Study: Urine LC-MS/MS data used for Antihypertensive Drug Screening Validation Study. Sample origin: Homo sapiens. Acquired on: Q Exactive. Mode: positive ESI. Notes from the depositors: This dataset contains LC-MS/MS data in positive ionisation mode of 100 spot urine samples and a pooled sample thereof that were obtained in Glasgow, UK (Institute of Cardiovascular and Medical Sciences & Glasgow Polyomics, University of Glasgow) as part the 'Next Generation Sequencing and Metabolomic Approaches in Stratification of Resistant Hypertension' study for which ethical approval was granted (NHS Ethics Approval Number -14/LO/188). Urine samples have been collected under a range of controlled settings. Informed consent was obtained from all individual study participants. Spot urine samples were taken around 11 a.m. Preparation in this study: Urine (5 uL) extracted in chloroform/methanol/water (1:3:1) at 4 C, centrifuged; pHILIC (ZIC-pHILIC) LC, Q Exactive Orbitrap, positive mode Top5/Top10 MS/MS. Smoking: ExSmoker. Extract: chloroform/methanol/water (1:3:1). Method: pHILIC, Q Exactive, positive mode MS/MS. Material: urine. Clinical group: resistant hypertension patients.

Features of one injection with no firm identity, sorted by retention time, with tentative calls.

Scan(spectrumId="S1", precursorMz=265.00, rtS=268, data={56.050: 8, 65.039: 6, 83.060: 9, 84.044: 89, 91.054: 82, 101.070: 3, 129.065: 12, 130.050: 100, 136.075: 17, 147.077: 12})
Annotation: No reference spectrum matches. Formula: undetermined. Fragments with one fitting formula: 65.039 C5H5+, 56.050 C3H6N+.

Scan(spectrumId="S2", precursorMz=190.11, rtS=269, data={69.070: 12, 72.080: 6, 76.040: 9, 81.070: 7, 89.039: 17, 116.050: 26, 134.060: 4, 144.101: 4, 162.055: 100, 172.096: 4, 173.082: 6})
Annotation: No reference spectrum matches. Formula: undetermined. Fragments with one fitting formula: 116.050 C8H6N+, 81.070 C6H9+, 72.080 C4H10N+, 69.070 C5H9+.

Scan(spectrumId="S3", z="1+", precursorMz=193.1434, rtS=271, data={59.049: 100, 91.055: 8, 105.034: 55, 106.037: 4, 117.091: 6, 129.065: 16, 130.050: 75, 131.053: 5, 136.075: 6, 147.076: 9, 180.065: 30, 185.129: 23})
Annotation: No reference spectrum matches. Formula: undetermined. Fragments with one fitting formula: 117.091 C6H13O2+, 59.049 C3H7O+.
